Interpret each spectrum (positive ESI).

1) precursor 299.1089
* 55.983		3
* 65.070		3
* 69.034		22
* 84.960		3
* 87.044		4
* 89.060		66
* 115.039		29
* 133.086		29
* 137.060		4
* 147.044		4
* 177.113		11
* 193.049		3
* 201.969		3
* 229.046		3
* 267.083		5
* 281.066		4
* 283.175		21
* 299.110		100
By mass alone: 115.039 C5H7O3+, 89.060 C4H9O2+, 87.044 C4H7O2+, 69.034 C4H5O+. Possible markers: 89.060 (polyethylene glycol unit). Candidate ion formulas, none certain: C9H19N2O9+ (71% of fragment height); C12H20NaO7+ (74% of fragment height). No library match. Retention time: 1.6 min.

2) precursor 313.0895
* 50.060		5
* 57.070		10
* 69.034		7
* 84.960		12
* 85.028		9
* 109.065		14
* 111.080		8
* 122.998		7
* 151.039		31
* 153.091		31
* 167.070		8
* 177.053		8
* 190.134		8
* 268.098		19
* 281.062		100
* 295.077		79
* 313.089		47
By mass alone: 85.028 C4H5O2+, 69.034 C4H5O+, 57.070 C4H9+. Formula: undetermined. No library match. Retention time: 1.7 min.

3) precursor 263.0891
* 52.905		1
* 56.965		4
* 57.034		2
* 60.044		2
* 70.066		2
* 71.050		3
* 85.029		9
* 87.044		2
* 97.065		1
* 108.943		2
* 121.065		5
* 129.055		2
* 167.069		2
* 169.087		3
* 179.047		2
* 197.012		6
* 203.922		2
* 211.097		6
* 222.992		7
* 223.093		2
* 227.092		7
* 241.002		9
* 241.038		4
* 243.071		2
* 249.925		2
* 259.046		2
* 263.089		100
By mass alone: 87.044 C4H7O2+, 85.029 C4H5O2+, 71.050 C4H7O+, 70.066 C4H8N+, 60.044 C2H6NO+, 57.034 C3H5O+. Possible markers: 70.066 (proline immonium). Formula: undetermined. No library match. Retention time: 1.6 min.

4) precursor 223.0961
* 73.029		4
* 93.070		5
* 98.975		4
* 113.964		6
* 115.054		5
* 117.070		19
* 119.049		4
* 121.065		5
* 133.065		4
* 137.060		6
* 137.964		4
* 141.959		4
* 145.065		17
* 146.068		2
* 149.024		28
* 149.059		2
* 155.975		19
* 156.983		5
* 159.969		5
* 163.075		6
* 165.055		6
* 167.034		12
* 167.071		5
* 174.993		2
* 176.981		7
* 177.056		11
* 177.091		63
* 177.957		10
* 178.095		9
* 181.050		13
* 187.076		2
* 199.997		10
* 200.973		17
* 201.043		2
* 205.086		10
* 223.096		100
Losses from the precursor: C3H6 to 181.050, CH2O2 to 177.091, C2H6O to 177.056, C4H8 to 167.034. Tentative composition C12H15O4+. A better scan would help confirm this. (p = 0.88). Retention time: 1.5 min.

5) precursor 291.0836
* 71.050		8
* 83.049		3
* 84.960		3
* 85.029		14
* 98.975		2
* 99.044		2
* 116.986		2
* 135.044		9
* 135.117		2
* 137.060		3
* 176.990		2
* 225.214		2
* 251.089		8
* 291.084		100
By mass alone: 135.117 C10H15+, 85.029 C4H5O2+, 71.050 C4H7O+. Candidate ion formulas, none certain: C13H16NaO6+ (72% of fragment height); C10H15N2O8+ (77% of fragment height). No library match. Retention time: 1.6 min.

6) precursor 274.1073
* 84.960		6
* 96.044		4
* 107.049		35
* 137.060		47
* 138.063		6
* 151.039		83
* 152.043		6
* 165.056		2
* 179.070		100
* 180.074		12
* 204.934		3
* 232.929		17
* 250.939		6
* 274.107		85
Assigned ions: 179.070 C10H11O3+, 151.039 C8H7O3+, 137.060 C8H9O2+. Tentative composition C15H16NO4+. (p = 0.65). Retention time: 1.6 min.

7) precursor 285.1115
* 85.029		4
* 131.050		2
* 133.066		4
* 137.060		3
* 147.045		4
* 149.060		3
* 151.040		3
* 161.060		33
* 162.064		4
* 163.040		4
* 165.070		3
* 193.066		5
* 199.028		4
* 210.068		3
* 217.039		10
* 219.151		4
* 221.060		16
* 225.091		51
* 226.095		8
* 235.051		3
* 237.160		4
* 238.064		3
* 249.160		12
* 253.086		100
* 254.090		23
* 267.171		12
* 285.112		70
Losses from the precursor: CH4O to 253.086, C2H4O2 to 225.091. Fragment formulas: 253.086 C16H13O3+, 225.091 C15H13O2+, 161.060 C10H9O2+. [M+H-H2O]+ of C17H18O5; best candidate, uncertain: guaiacyl chalcone, COc1cc(C=CC(O)c2ccc(O)c(OC)c2)ccc1O. (p = 0.51). Retention time: 1.7 min.
Chance of each structure: guaiacyl chalcone, COc1cc(C=CC(O)c2ccc(O)c(OC)c2)ccc1O as [M+H-H2O]+ 51%; COc1cc(C=C=Cc2ccc(O)c(OC)c2)ccc1O as [M+H]+ 4%; not listed 45%

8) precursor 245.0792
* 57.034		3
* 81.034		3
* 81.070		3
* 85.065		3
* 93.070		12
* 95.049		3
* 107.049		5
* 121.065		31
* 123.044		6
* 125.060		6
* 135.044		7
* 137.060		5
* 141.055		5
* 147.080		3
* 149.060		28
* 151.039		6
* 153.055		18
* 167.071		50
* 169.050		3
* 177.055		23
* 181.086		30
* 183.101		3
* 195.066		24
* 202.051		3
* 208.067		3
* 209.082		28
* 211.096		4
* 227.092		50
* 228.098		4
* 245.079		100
Tentative composition C12H14NaO4+. This ion alone may not settle the call. (p = 0.76). Retention time: 1.5 min.

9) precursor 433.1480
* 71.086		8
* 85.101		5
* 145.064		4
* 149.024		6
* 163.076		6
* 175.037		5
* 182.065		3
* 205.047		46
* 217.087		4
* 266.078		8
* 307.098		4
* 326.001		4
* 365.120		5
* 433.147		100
By mass alone: 85.101 C6H13+, 71.086 C5H11+. Formula: undetermined. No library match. Retention time: 1.6 min.

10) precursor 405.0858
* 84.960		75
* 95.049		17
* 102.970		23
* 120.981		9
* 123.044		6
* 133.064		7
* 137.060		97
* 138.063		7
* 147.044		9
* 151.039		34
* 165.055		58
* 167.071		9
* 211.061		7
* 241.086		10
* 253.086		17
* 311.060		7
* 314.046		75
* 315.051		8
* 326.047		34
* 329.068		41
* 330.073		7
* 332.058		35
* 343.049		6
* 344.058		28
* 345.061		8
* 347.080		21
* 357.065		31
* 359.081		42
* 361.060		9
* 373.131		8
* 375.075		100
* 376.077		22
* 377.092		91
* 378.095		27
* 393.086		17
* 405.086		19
Reads as metal adduct ion. (p = 0.55). Retention time: 1.7 min.

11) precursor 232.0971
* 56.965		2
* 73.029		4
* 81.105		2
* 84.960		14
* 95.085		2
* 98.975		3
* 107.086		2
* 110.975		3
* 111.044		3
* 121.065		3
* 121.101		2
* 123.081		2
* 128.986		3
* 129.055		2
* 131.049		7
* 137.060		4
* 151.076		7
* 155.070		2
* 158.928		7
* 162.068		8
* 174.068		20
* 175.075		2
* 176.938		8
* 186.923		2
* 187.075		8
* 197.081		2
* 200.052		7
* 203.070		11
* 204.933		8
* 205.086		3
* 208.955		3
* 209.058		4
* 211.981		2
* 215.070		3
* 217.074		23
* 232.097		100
Losses from the precursor: NH3 to 215.070, HCN to 205.086, CH3NO to 187.075. Tentative composition C13H14NO3+. (p = 0.80). Retention time: 1.5 min.

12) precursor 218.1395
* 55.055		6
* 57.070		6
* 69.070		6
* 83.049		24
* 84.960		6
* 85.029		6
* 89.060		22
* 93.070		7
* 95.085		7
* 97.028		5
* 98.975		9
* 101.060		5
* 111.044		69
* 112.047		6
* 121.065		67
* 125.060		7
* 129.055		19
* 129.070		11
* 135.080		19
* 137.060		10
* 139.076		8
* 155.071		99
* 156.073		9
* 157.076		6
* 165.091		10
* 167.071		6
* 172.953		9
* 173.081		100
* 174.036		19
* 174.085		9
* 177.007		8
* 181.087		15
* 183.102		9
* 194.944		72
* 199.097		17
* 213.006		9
Losses from the precursor: C2H7N to 173.081. Fragments: 173.081 C8H13O4+, 155.071 C8H11O3+, 121.065 C8H9O+, 111.044 C6H7O2+. Ion C10H20NO4+, likely [M+NH4]+ of C10H16O4; structure open. (p = 0.90). Retention time: 1.4 min.

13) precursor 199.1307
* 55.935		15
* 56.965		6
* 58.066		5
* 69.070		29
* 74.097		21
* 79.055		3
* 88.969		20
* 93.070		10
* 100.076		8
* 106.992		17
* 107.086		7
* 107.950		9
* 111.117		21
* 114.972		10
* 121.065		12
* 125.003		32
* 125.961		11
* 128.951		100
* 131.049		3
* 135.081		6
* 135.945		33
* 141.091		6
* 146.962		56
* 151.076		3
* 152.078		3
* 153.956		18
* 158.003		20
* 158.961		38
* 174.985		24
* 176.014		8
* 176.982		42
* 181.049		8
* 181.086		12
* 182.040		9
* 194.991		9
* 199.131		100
Tentative composition C9H20NaO3+. This ion alone may not settle the call. Some main peaks are unassigned, so the spectrum may be mixed. Retention time: 1.6 min.

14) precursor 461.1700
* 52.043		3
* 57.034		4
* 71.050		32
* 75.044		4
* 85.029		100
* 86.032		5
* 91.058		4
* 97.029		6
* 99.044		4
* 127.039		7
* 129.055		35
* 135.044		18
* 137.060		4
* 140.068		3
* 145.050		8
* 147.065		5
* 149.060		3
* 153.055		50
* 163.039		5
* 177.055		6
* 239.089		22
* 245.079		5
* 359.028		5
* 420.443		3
By mass alone: 97.029 C5H5O2+, 85.029 C4H5O2+, 71.050 C4H7O+. Formula: undetermined. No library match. Retention time: 1.5 min.

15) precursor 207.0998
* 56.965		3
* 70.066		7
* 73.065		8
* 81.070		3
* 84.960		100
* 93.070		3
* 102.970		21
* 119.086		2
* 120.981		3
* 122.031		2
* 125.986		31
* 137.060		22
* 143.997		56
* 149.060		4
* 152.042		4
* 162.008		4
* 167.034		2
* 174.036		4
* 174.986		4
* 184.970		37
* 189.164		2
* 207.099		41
By mass alone: 73.065 C4H9O+, 70.066 C4H8N+. Formula: undetermined. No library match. Retention time: 1.4 min.

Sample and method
Acquired on: Q Exactive
Material: bedding
Run type: medium control
Data set: ONR RatStudy
Tags: Sleep Deprivation
